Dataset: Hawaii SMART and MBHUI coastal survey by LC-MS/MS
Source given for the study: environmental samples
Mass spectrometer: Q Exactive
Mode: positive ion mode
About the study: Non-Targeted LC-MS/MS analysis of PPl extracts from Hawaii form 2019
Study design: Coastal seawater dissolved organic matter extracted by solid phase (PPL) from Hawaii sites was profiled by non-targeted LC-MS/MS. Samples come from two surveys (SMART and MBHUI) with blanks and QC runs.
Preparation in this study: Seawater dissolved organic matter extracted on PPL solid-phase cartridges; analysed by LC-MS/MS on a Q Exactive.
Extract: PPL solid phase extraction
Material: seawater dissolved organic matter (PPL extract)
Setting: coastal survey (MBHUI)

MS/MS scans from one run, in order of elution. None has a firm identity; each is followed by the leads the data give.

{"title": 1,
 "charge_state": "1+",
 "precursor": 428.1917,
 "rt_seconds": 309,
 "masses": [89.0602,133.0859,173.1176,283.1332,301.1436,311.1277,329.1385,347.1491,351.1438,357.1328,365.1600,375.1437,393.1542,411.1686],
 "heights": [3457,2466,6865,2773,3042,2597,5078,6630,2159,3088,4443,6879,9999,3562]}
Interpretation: Ion C20H30NO9+, likely [M+NH4]+ of C20H26O9; structure open.
Annotated peaks: 89.0602 C4H9O2+; 173.1176 C9H17O3+; 283.1332 C18H19O3+; 301.1436 C18H21O4+; 311.1277 C19H19O4+; 329.1385 C19H21O5+ (CH9NO4 lost); 347.1491 C19H23O6+ (CH7NO3 lost); 351.1438 C18H23O7+ (C2H7NO2 lost); 365.1600 C19H25O7+ (CH5NO2 lost)

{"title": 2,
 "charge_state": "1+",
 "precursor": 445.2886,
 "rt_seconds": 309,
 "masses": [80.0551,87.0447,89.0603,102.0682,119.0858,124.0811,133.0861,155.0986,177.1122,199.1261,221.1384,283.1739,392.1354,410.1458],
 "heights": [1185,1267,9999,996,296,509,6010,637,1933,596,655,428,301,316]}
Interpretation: Small ions: 89.0603 C4H9O2+, 87.0447 C4H7O2+. Often a marker: 89.0603 (polyethylene glycol unit); isomers are possible. Formula: undetermined. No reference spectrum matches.

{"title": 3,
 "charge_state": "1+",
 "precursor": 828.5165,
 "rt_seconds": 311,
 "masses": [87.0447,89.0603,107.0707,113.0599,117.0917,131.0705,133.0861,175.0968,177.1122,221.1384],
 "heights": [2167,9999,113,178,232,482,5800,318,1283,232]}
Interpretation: Likely OCCOCCOCCOCCOCCOCCOCCOCCOCCOCCOCCOCCOCCOCCOCCOCCOCCOCCO (C36H74O19, [M+NH4]+).
Structure candidates for C36H74O19 [M+NH4]+, most likely first: OCCOCCOCCOCCOCCOCCOCCOCCOCCOCCOCCOCCOCCOCCOCCOCCOCCOCCO: 0.70; none of these: 0.30
Annotated peaks: 87.0447 C4H7O2+; 89.0603 C4H9O2+ (piece *CCOCCO); 131.0705 C6H11O3+; 177.1122 C8H17O4+ (piece *CCOCCOCCOCCO)

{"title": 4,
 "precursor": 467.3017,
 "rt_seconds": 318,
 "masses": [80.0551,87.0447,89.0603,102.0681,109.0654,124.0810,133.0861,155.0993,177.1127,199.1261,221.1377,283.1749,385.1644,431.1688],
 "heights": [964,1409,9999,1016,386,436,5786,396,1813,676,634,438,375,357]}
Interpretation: Small ions: 89.0603 C4H9O2+, 87.0447 C4H7O2+. Often a marker: 89.0603 (polyethylene glycol unit); isomers are possible. Ranked ion formulas (unconfirmed): C26H43O7+ (score 0.12, explains 64%). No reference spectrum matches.

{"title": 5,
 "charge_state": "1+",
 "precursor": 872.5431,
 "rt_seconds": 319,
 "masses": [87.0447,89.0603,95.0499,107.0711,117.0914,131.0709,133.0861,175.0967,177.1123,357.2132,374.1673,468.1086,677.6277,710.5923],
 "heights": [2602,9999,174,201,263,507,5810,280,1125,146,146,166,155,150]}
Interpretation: Likely OCCOCCOCCOCCOCCOCCOCCOCCOCCOCCOCCOCCOCCOCCOCCOCCOCCOCCOCCO (C38H78O20, [M+NH4]+).
Structure candidates for C38H78O20 [M+NH4]+, most likely first: OCCOCCOCCOCCOCCOCCOCCOCCOCCOCCOCCOCCOCCOCCOCCOCCOCCOCCOCCO: 0.73; none of these: 0.27
Annotated peaks: 87.0447 C4H7O2+; 89.0603 C4H9O2+ (piece *CCOCCO); 131.0709 C6H11O3+; 177.1123 C8H17O4+ (piece *CCOCCOCCOCCO)

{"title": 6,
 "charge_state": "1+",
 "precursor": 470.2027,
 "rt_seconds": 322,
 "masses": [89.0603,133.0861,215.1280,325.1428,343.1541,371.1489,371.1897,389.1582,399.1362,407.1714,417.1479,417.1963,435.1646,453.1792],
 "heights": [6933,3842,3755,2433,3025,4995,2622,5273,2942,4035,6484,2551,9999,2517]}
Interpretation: Ion formula C22H32NO10+; adduct and structure open.
Annotated peaks: 89.0603 C4H9O2+; 215.1280 C11H19O4+; 343.1541 C20H23O5+; 371.1489 C21H23O6+ (CH9NO4 lost); 407.1714 C21H27O8+ (CH5NO2 lost)

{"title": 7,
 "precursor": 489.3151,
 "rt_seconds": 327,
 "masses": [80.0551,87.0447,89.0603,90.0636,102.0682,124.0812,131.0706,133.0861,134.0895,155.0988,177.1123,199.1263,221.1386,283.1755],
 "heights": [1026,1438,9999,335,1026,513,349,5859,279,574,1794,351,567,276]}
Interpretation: Small ions: 89.0603 C4H9O2+, 87.0447 C4H7O2+. Often a marker: 89.0603 (polyethylene glycol unit); isomers are possible. Formula: undetermined. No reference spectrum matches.

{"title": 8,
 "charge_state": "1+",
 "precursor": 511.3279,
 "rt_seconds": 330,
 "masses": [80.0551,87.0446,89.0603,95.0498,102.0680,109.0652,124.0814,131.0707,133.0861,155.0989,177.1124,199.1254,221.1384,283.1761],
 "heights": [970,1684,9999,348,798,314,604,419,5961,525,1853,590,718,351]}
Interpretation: Small ions: 89.0603 C4H9O2+, 87.0446 C4H7O2+. Often a marker: 89.0603 (polyethylene glycol unit); isomers are possible. Formula: undetermined. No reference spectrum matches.

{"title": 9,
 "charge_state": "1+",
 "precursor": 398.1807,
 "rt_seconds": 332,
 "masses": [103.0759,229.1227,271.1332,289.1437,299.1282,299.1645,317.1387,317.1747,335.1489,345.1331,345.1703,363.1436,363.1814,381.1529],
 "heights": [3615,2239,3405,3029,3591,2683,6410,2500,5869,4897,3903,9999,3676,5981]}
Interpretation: Ion C19H28NO8+, likely [M+NH4]+ of C19H24O8; structure open.
Annotated peaks: 103.0759 C5H11O2+; 229.1227 C15H17O2+; 271.1332 C17H19O3+; 289.1437 C17H21O4+; 299.1282 C18H19O4+ (CH9NO4 lost); 317.1387 C18H21O5+ (CH7NO3 lost); 335.1489 C18H23O6+ (CH5NO2 lost)

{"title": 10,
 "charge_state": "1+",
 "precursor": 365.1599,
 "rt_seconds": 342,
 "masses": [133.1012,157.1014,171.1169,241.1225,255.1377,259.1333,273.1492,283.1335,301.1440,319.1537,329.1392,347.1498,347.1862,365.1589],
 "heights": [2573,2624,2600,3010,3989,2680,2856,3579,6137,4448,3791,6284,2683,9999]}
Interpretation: Ion C19H25O7+, likely [M+H]+ of C19H24O7; structure open.
Annotated peaks: 157.1014 C12H13+; 171.1169 C13H15+; 241.1225 C16H17O2+; 259.1333 C16H19O3+; 273.1492 C17H21O3+ (C2H4O4 lost); 283.1335 C18H19O3+ (CH6O4 lost); 301.1440 C18H21O4+ (CH2O2 + H2O lost); 329.1392 C19H21O5+ (2 H2O lost); 347.1498 C19H23O6+ (H2O lost); 365.1589 C19H25O7+ (precursor)

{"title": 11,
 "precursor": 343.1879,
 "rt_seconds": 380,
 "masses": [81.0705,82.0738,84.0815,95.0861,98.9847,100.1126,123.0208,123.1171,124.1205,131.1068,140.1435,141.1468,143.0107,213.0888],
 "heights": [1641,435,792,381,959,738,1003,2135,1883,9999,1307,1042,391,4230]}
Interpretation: Ion formula probably C17H23N6O2+. The call may need more than this one scan.
Structure candidates for C17H22N6O2 [M+H]+, most likely first: NC(N)=NCCCC1NC(=O)C(Cc2c[nH]c3ccccc23)NC1=O: 0.25; none of these: 0.75
Annotated peaks: 81.0705 C6H9+; 84.0815 C5H10N+; 100.1126 C6H14N+; 123.1171 C9H15+; 131.1068 C7H15O2+; 140.1435 C9H18N+; 213.0888 C10H9N6+

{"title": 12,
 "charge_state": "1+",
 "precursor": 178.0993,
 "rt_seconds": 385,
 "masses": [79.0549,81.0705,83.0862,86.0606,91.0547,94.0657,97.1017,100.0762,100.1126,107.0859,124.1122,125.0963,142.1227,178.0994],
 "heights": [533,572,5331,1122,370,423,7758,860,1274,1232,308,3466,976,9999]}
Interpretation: Tentatively 8-chlorooctanamide, NC(=O)CCCCCCCCl (C8H16ClNO, [M+H]+). Likely class: Fatty Acyls.
Structure candidates for C8H16ClNO [M+H]+, most likely first: 8-chlorooctanamide, NC(=O)CCCCCCCCl: 0.64; none of these: 0.36
Annotated peaks: 79.0549 C6H7+ (C2H10ClNO lost); 81.0705 C6H9+ (C2H8ClNO lost); 83.0862 C6H11+ (C2H6ClNO lost); 86.0606 C4H8NO+ (C4H9Cl lost); 97.1017 C7H13+ (CH4ClNO lost); 100.0762 C5H10NO+ (C3H7Cl lost); 100.1126 C6H14N+ (C2H3ClO lost); 142.1227 C8H16NO+ (HCl lost); 178.0994 C8H17ClNO+ (precursor)

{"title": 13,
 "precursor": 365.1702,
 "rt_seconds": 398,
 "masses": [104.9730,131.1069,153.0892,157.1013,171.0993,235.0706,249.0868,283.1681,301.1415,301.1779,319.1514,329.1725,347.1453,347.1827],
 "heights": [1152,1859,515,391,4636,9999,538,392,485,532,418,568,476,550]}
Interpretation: Ion formula probably C14H31NaO7P+.
Annotated peaks: 104.9730 C2H2O3P+; 131.1069 C7H15O2+; 153.0892 C7H14NaO2+; 171.0993 C7H16NaO3+; 235.0706 C7H17NaO5P+; 249.0868 C8H19NaO5P+; 301.1415 C11H26O7P+ (C3H5Na lost); 301.1779 C12H30O6P+ (C2HNaO lost); 329.1725 C13H30O7P+ (CHNa lost)

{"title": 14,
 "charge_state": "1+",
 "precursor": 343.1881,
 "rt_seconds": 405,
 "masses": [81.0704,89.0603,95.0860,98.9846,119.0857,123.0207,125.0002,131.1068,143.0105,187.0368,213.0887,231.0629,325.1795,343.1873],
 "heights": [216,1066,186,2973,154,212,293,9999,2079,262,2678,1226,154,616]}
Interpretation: Ranked ion formulas (unconfirmed): C14H32O7P+ (score 0.69, explains 93%); C19H28NaO4+ (score 0.29, explains 93%). Top candidate: [M+H]+ of C14H31O7P. If C14H32O7P+: fragments: 231.0629 C6H16O7P+, 213.0887 C7H18O5P+, 143.0105 C2H8O5P+, 131.1068 C7H15O2+, 98.9846 H4O4P+, 89.0603 C4H9O2+. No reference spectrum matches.

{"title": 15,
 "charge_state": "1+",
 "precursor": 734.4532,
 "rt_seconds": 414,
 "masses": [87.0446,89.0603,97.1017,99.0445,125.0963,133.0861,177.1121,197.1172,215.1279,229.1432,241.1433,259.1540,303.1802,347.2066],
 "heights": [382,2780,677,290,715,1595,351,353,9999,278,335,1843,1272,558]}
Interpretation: Ion C33H68NO16+, likely [M+NH4]+ of C33H64O16; structure open.
Annotated peaks: 89.0603 C4H9O2+; 97.1017 C7H13+; 125.0963 C8H13O+; 215.1279 C11H19O4+; 259.1540 C13H23O5+; 303.1802 C15H27O6+; 347.2066 C17H31O7+

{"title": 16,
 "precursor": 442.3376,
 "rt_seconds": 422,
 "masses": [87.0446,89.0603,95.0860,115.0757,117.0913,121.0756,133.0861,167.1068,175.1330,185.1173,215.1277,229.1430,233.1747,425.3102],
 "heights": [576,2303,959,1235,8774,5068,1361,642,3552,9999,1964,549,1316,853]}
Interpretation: [M+NH4]+ of C21H44O8; a weak lead is PPG (7), CC(O)COC(C)COC(C)COC(C)COC(C)COC(C)COC(C)CO or something close to it.
Structure candidates for C21H44O8 [M+NH4]+, most likely first: PPG (7), CC(O)COC(C)COC(C)COC(C)COC(C)COC(C)COC(C)CO: 0.43; CC(O)COCC(C)OCC(C)OCC(C)OCC(C)OCC(C)OCC(C)O: 0.04; none of these: 0.53
Annotated peaks: 87.0446 C4H7O2+; 89.0603 C4H9O2+; 95.0860 C7H11+; 115.0757 C6H11O2+; 117.0913 C6H13O2+; 167.1068 C10H15O2+; 175.1330 C9H19O3+; 185.1173 C10H17O3+; 215.1277 C11H19O4+; 233.1747 C12H25O4+

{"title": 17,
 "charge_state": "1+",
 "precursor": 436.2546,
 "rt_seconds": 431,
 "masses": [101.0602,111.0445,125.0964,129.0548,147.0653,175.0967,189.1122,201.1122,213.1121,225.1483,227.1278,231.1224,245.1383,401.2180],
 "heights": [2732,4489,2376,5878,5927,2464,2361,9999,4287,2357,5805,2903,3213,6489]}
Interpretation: Tentatively (AA-BD)2 linear, O=C(O)CCCCC(=O)OCCCCOC(=O)CCCCC(=O)OCCCCO (C20H34O9, [M+NH4]+).
Structure candidates for C20H34O9 [M+NH4]+, most likely first: (AA-BD)2 linear, O=C(O)CCCCC(=O)OCCCCOC(=O)CCCCC(=O)OCCCCO: 0.59; none of these: 0.41
Annotated peaks: 101.0602 C5H9O2+; 111.0445 C6H7O2+; 125.0964 C8H13O+; 129.0548 C6H9O3+; 147.0653 C6H11O4+; 175.0967 C8H15O4+; 189.1122 C9H17O4+; 201.1122 C10H17O4+; 213.1121 C11H17O4+; 225.1483 C13H21O3+; 227.1278 C12H19O4+; 245.1383 C12H21O5+; 401.2180 C20H33O8+ (H2O + NH3 lost)

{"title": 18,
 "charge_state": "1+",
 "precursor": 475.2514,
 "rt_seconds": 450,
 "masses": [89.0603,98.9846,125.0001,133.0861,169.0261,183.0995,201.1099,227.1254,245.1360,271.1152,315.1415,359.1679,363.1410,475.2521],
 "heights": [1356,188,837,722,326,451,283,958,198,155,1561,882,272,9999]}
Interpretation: Ion C21H40NaO10+, likely [M+Na]+ of C21H40O10; structure open. This scan alone may not settle the call.
Annotated peaks: 89.0603 C4H9O2+; 183.0995 C8H16NaO3+; 201.1099 C8H18NaO4+; 227.1254 C10H20NaO4+; 245.1360 C10H22NaO5+; 271.1152 C11H20NaO6+; 315.1415 C13H24NaO7+; 359.1679 C15H28NaO8+; 475.2521 C21H40NaO10+ (precursor)

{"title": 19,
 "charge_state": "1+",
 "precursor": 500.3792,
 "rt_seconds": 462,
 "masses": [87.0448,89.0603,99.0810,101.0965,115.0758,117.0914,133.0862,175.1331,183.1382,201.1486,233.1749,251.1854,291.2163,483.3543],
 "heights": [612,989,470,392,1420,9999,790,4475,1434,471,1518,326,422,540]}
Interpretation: [M+NH4]+ of C24H50O9; probably PPG (8), CC(O)COC(C)COC(C)COC(C)COC(C)COC(C)COC(C)COC(C)CO or a near isomer. Likely class: Organooxygen compounds.
Structure candidates for C24H50O9 [M+NH4]+, most likely first: PPG (8), CC(O)COC(C)COC(C)COC(C)COC(C)COC(C)COC(C)COC(C)CO: 0.45; CC(O)COC(C)COC(C)COC(C)COCC(C)OCC(C)OCC(C)OCC(C)O: 0.11; OCCCOCCCOCCCOCCCOCCCOCCCOCCCOCCCO: 0.07; none of these: 0.37
Annotated peaks: 87.0448 C4H7O2+; 89.0603 C4H9O2+; 99.0810 C6H11O+; 115.0758 C6H11O2+; 117.0914 C6H13O2+; 175.1331 C9H19O3+; 183.1382 C11H19O2+; 201.1486 C11H21O3+; 233.1749 C12H25O4+; 483.3543 C24H51O9+ (NH3 lost)

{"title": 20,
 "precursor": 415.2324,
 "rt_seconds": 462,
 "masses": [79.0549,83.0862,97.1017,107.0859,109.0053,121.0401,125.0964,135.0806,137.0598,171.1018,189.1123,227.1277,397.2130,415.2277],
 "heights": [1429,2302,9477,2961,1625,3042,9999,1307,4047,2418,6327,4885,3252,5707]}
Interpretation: Small ions: 171.1018 C9H15O3+, 135.0806 C9H11O+, 125.0964 C8H13O+, 107.0859 C8H11+, 97.1017 C7H13+, 83.0862 C6H11+, 79.0549 C6H7+. Formula: undetermined. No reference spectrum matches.

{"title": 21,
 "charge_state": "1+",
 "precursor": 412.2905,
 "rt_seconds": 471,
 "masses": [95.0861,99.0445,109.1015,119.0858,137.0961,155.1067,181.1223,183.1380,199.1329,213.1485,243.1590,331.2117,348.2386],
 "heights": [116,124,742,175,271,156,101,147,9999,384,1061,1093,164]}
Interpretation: Ion C19H42NO8+, likely [M+NH4]+ of C19H38O8; structure open. This scan alone may not settle the call.
Annotated peaks: 109.1015 C8H13+; 199.1329 C11H19O3+; 331.2117 C17H31O6+ (C2H11NO2 lost)

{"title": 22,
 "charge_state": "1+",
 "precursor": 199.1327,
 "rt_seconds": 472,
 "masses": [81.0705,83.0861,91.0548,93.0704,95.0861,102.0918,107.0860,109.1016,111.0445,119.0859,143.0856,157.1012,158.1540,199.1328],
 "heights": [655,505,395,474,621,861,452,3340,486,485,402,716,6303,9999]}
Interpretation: Ion C11H19O3+, likely [M+H]+ of C11H18O3; structure open.

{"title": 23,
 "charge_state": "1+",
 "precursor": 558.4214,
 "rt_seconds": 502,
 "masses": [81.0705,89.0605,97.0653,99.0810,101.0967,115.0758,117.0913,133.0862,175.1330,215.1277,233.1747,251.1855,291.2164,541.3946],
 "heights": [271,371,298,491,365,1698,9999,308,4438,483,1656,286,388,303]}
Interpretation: Tentatively PPG (9), CC(O)COC(C)COC(C)COC(C)COC(C)COC(C)COC(C)COC(C)COC(C)CO (C27H56O10, [M+NH4]+).
Structure candidates for C27H56O10 [M+NH4]+, most likely first: PPG (9), CC(O)COC(C)COC(C)COC(C)COC(C)COC(C)COC(C)COC(C)COC(C)CO: 0.66; none of these: 0.34
Annotated peaks: 99.0810 C6H11O+; 115.0758 C6H11O2+; 117.0913 C6H13O2+; 175.1330 C9H19O3+; 215.1277 C11H19O4+; 233.1747 C12H25O4+

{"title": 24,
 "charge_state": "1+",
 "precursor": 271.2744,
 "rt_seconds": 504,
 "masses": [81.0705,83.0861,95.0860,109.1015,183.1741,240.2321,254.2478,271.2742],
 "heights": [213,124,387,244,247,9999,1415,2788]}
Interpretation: [M+H]+ of C16H34N2O; a weak lead is N-[3-(methylamino)propyl]dodecanamide, CCCCCCCCCCCC(=O)NCCCNC or something close to it.
Structure candidates for C16H34N2O [M+H]+, most likely first: N-[3-(methylamino)propyl]dodecanamide, CCCCCCCCCCCC(=O)NCCCNC: 0.67; none of these: 0.33
Annotated peaks: 240.2321 C15H30NO+ (CH5N lost); 254.2478 C16H32NO+ (NH3 lost); 271.2742 C16H35N2O+ (precursor)

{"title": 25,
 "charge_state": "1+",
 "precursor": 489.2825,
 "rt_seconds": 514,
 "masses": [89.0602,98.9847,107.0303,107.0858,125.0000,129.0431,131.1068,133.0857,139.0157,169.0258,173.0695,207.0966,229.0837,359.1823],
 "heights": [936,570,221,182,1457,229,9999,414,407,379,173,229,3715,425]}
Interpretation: Ion C21H46O10P+, likely [M+H]+ of C21H45O10P; structure open.
Structure candidates for C21H45O10P [M+H]+, most likely first: tris[3-(3-methoxypropoxy)propyl] phosphate, COCCCOCCCOP(=O)(OCCCOCCCOC)OCCCOCCCOC: 0.20; COCC(C)OCC(C)OP(=O)(OC(C)COC(C)COC)OC(C)COC(C)COC (in silico): 0.06; tris[1-(1-methoxypropoxy)propyl] phosphate, CCC(OC)OC(CC)OP(=O)(OC(CC)OC(CC)OC)OC(CC)OC(CC)OC: 0.04; none of these: 0.70
Annotated peaks: 89.0602 C4H9O2+; 98.9847 H4O4P+; 125.0000 C2H6O4P+; 131.1068 C7H15O2+; 139.0157 C3H8O4P+; 229.0837 C7H18O6P+

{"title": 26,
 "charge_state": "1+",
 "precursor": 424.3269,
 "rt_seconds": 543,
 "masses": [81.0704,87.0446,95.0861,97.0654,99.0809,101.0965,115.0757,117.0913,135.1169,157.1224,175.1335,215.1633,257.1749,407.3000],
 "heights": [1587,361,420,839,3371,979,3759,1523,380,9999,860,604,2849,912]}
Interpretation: [M+NH4]+ of C21H42O7; a weak lead is C=CCOCC(C)OCC(C)OCC(C)OCC(C)OCC(C)OCC(C)O or something close to it.
Structure candidates for C21H42O7 [M+NH4]+, most likely first: C=CCOCC(C)OCC(C)OCC(C)OCC(C)OCC(C)OCC(C)O: 0.41; none of these: 0.59
Annotated peaks: 81.0704 C6H9+; 95.0861 C7H11+; 97.0654 C6H9O+; 99.0809 C6H11O+; 101.0965 C6H13O+; 115.0757 C6H11O2+; 117.0913 C6H13O2+; 157.1224 C9H17O2+; 175.1335 C9H19O3+

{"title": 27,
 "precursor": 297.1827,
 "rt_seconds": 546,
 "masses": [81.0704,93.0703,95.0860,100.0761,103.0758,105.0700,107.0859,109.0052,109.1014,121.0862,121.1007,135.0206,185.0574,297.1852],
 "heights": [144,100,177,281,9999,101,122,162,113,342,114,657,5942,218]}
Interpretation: Small ions: 103.0758 C5H11O2+. Ranked ion formulas (unconfirmed): C13H30O5P+ (score 0.42, explains 92%). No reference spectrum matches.

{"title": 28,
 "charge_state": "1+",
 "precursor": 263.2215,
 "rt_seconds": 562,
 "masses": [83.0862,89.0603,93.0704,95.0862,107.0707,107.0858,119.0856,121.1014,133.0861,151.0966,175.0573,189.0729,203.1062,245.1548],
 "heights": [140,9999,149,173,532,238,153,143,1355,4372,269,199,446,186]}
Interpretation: [M+H]+ of C14H30O4; a weak lead is 2-[2-(2-octoxyethoxy)ethoxy]ethanol, CCCCCCCCOCCOCCOCCO or something close to it.
Structure candidates for C14H30O4 [M+H]+, most likely first: 2-[2-(2-octoxyethoxy)ethoxy]ethanol, CCCCCCCCOCCOCCOCCO: 0.14; none of these: 0.86
Annotated peaks: 107.0707 C4H11O3+; 151.0966 C6H15O4+

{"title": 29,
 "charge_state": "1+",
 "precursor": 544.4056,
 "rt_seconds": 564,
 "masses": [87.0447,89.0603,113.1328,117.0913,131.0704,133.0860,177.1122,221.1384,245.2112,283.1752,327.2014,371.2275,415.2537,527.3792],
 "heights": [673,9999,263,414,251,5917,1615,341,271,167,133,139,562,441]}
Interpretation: Tentatively CCCCCCCCOCCOCCOCCOCCOCCOCCOCCOCCOCCO (C26H54O10, [M+NH4]+).
Structure candidates for C26H54O10 [M+NH4]+, most likely first: CCCCCCCCOCCOCCOCCOCCOCCOCCOCCOCCOCCO: 0.66; CCCCC(CC)COCCOCCOCCOCCOCCOCCOCCOCCOCCO: 0.04; none of these: 0.30
Annotated peaks: 87.0447 C4H7O2+; 89.0603 C4H9O2+; 117.0913 C6H13O2+; 177.1122 C8H17O4+; 415.2537 C18H39O10+; 527.3792 C26H55O10+ (NH3 lost)
